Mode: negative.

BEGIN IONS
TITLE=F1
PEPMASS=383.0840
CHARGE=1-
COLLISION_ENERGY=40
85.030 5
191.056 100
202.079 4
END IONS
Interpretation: Tentative composition C13H19O13-. Estimated probability 0.65. The spectrum may be mixed. Retention 132 s.
Assigned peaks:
- 191.056 = C7H11O6-
- 85.030 = C4H5O2-

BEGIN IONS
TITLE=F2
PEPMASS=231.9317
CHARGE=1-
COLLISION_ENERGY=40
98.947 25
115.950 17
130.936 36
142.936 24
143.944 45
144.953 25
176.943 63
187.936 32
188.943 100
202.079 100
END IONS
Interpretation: Reads as inorganic or metal-containing ion. Estimated probability 0.80. Retention 132 s.

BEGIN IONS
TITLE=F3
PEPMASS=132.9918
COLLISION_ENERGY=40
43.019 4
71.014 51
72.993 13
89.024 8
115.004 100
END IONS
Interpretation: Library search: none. Formula: undetermined. The spectrum may be mixed. Retention 133 s.

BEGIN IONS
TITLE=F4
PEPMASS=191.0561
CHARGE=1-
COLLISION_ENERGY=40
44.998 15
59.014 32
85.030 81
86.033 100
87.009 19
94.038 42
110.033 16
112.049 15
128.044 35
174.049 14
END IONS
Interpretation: Ion formula C7H11O6-; adduct and structure open. Much of the strong signal is not assigned to this ion. Retention 132 s.

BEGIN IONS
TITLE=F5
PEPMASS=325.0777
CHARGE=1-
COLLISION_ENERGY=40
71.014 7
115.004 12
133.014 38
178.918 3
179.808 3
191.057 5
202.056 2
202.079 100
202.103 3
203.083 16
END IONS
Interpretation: Ion formula C11H17O11-; adduct and structure open. This scan alone may not settle the call. Much of the strong signal is not assigned to this ion. Retention 131 s.

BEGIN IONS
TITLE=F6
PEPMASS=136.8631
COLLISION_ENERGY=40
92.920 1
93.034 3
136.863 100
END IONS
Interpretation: Reads as inorganic or metal-containing ion. This scan alone may not settle the call. Estimated probability 0.78. Retention 132 s.

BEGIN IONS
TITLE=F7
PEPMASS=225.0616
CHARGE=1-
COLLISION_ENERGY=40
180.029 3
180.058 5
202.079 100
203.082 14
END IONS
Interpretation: Tentative composition C7H13O8-. Much of the strong signal is not assigned to this ion. Retention 131 s.

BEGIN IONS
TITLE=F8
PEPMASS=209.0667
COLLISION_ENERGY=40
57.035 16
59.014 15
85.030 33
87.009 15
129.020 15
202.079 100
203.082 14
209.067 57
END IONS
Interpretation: Ion formula C7H13O7-; adduct and structure open. Retention 132 s.

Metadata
Mass spectrometer: Thermo Orbitrap Exploris 240
Study design: Gastrolobium bilobum plants were studied to find the biosynthetic pathway leading to fluoroacetate. Plants were grown with or without sodium fluoride or fed 13C-labelled precursors, and different tissues were extracted and analysed by untargeted HILIC LC-MS.
Run type: pooled QC
This injection: tissue factor: Pooled Sample; chromatography: HILIC; Acquity BEH (50 mm length × 2.1 mm i.d. 1.7 µm particle size); treatment factor: No Treatment
Dataset: Untargeted analysis of Gastrolobium bilobum
